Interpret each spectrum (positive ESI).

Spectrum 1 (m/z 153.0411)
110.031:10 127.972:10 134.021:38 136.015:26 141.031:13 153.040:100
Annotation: Tentative composition C5H5N4O2+. A better scan would help confirm this. Retention time: 0.9 min.

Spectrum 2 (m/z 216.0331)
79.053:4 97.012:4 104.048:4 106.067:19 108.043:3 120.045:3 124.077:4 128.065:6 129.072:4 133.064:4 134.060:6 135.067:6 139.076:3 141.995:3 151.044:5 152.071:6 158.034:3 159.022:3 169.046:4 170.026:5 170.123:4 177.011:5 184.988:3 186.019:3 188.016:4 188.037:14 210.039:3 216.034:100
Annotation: Tentative composition C8H10NO4S+. Retention time: 1.0 min.

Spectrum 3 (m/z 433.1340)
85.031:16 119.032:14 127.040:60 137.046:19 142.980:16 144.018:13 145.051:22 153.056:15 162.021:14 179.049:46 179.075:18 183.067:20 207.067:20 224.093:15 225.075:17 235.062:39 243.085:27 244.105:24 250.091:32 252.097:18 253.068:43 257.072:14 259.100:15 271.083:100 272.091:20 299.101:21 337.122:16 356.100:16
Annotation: Tentative composition C18H25O12+. Retention time: 1.0 min.

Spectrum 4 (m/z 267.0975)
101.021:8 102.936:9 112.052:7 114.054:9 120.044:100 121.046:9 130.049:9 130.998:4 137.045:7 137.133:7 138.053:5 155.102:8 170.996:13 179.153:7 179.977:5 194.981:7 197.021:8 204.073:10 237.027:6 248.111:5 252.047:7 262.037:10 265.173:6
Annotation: [M+H]+ of C12H14N2O5; a weak lead is Aminobenzoyl-glutamate, Nc1ccc(C(=O)NC(CCC(=O)O)C(=O)O)cc1 or something close to it. Retention time: 1.1 min.
Annotated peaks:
- 197.021: C7H5N2O5+
- 137.045: C4H9O5+
- 130.998: C4H3O5+
- 130.049: C5H8NO3+
- 120.044: C7H6NO+
- 114.054: C5H8NO2+
Ranked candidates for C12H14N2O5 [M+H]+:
- Aminobenzoyl-glutamate, Nc1ccc(C(=O)NC(CCC(=O)O)C(=O)O)cc1 0.39
- not listed 0.61

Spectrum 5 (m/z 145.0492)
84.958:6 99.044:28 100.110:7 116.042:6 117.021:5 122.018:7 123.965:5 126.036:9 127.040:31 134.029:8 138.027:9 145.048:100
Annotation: Precursor loses H2O to 127.040, CH2O2 to 99.044. Formula: undetermined. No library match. Retention time: 1.1 min.

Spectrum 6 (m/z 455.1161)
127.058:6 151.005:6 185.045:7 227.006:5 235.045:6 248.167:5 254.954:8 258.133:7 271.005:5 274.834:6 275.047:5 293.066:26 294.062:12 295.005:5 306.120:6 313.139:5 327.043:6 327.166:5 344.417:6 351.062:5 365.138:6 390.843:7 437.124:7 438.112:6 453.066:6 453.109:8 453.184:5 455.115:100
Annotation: Ion formula C18H24NaO12+; adduct and structure open. This ion alone may not settle the call. Retention time: 1.2 min.

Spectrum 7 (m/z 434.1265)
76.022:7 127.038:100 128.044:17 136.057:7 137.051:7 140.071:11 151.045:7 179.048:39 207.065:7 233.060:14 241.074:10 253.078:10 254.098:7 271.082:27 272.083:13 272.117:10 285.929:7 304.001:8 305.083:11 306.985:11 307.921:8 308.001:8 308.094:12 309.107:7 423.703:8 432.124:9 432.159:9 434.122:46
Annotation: Precursor loses C5H7NO3 to 305.083. Formula: undetermined. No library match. Retention time: 1.2 min.

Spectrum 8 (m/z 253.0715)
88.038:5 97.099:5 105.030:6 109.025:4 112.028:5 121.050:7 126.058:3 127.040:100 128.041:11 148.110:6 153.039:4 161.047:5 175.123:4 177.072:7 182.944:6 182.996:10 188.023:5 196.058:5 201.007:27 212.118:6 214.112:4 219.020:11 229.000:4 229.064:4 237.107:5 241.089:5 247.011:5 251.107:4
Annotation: Tentative composition C12H13O6+. Retention time: 1.3 min.
Annotated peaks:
- 153.039: C4H9O6+
- 127.040: C6H7O3+
- 121.050: C4H9O4+

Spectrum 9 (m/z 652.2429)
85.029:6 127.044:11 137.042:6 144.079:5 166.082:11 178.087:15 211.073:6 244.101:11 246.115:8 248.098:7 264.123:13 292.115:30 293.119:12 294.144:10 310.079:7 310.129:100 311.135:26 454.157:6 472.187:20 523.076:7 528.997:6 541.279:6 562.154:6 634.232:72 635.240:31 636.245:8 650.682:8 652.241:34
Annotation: Tentative composition C27H42NO17+. Retention time: 1.4 min.
Annotated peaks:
- 652.241: C27H42NO17+ (precursor)
- 634.232: C27H40NO16+
- 454.157: C17H28NO13+
- 311.135: C12H23O9+
- 310.129: C15H20NO6+
- 310.079: C10H16NO10+
- 264.123: C14H18NO4+
- 246.115: C14H16NO3+
- 178.087: C10H12NO2+
- 85.029: C4H5O2+

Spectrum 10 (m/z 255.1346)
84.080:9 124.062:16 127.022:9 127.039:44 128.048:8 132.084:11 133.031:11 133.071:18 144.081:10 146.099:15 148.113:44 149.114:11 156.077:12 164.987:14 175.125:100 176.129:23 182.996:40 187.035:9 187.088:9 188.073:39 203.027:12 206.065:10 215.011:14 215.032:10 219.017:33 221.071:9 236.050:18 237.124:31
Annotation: C12H19N2O4+; most likely C12H18N2O4 as [M+H]+. No structure assigned. Retention time: 1.4 min.

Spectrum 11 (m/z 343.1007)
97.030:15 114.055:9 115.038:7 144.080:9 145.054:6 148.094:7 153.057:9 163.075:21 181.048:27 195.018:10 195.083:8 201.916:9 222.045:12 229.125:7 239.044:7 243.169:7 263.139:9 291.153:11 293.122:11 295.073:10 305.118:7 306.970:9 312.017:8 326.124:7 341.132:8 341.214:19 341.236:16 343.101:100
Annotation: Precursor loses C6H10O5 to 181.048. Fragments with one fitting formula: 114.055 C5H8NO2+. Formula: undetermined. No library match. Retention time: 1.7 min.

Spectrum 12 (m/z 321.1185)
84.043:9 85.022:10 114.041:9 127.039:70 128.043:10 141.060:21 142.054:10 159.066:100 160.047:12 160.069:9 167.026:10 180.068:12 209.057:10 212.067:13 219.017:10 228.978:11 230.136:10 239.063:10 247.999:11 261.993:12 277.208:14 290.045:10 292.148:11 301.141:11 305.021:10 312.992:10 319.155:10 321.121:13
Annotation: Tentative composition C13H21O9+. Retention time: 1.7 min.

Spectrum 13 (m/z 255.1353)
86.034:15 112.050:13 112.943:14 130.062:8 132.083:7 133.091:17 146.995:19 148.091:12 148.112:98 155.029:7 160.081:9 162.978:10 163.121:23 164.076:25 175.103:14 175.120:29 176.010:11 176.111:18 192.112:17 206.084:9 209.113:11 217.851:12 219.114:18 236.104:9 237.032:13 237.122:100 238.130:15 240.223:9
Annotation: Tentative composition C12H19N2O4+. Retention time: 1.8 min.

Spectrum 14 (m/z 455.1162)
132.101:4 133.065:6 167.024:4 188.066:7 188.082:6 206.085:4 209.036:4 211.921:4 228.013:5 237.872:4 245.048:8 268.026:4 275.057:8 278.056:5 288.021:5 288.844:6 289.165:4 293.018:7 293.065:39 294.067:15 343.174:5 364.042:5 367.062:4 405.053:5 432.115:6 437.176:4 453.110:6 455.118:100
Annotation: Ion formula C18H24NaO12+; adduct and structure open. This ion alone may not settle the call. Retention time: 1.8 min.

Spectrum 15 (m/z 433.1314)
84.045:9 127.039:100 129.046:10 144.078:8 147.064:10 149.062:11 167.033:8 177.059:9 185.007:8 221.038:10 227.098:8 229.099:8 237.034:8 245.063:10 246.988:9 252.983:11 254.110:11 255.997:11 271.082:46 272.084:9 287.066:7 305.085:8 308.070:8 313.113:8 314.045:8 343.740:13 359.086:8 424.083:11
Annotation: Ion formula C18H25O12+; adduct and structure open. A better scan would help confirm this. Retention time: 1.9 min.
Annotated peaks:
- 313.113: C11H21O10+
- 305.085: C12H17O9+
- 271.082: C12H15O7+
- 252.983: C6H5O11+
- 127.039: C6H7O3+

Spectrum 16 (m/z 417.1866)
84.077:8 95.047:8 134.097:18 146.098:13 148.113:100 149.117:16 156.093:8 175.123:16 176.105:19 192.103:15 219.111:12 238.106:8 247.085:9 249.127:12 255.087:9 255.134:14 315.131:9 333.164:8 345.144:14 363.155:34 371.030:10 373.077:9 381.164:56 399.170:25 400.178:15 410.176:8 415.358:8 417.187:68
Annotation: Precursor loses 2 H2O to 381.164, 3 H2O to 363.155, C6H10O5 to 255.134. Fragments with one fitting formula: 148.113 C10H14N+, 146.098 C10H12N+, 134.097 C9H12N+. Ranked ion formulas (unconfirmed): C18H29N2O9+ (75% of fragment height). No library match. Retention time: 1.9 min.

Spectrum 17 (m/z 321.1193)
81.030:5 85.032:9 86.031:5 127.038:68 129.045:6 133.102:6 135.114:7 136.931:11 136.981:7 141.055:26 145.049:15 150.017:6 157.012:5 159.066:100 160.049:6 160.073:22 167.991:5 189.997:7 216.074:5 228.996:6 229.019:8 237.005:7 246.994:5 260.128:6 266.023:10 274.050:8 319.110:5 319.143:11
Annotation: Tentative composition C13H21O9+. Retention time: 2.1 min.
Annotated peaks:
- 159.066: C7H11O4+
- 145.049: C6H9O4+
- 141.055: C7H9O3+
- 133.102: C10H13+
- 127.038: C6H7O3+

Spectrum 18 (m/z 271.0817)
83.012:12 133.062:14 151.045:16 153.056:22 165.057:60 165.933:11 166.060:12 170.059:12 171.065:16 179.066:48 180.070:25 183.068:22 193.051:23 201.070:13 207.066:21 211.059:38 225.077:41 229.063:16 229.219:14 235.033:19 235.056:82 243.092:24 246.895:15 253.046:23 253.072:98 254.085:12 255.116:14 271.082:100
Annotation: Ion formula C12H15O7+; adduct and structure open. Much of the strong signal is not assigned to this ion. Retention time: 2.3 min.

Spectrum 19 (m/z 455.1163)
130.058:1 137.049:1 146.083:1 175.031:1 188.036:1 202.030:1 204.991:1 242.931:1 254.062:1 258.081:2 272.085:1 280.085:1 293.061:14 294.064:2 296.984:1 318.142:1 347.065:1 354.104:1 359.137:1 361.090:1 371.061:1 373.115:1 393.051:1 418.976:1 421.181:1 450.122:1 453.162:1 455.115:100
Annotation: Tentative composition C18H24NaO12+. A better scan would help confirm this. Retention time: 2.4 min.

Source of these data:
Organism: Mus musculus
MS platform: Bruker impact HD (Q-TOF)
Run details: material: maternal liver; time: embryonic day 17.5
Title: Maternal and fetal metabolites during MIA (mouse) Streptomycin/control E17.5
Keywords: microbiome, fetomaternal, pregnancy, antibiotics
